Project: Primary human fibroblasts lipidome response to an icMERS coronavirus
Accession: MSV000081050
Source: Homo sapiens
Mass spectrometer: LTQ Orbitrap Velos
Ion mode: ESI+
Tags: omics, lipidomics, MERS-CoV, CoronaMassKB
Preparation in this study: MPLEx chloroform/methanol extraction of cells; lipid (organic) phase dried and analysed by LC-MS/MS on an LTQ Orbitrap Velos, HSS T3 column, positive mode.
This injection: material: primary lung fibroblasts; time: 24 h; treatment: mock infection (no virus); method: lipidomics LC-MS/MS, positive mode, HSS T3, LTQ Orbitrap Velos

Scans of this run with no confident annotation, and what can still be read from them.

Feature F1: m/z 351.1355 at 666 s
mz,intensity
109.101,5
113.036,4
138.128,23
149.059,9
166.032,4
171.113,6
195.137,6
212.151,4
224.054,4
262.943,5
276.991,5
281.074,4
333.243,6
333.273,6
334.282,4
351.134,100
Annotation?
By mass alone: 171.113 C8H15N2O2+, 138.128 C9H16N+, 109.101 C8H13+.

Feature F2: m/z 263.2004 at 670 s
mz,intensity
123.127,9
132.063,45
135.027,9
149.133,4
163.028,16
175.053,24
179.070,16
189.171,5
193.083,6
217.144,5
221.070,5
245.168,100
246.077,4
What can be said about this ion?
Ion formula probably C17H27O2+. A better scan would help confirm this. Much of the strong signal is not assigned to this ion.

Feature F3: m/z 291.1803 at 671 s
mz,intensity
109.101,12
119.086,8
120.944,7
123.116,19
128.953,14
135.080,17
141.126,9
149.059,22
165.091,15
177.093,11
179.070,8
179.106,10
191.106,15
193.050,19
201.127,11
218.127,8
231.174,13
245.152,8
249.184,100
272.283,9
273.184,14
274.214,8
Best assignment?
Ion formula probably C14H27O6+. This ion alone may not settle the call.
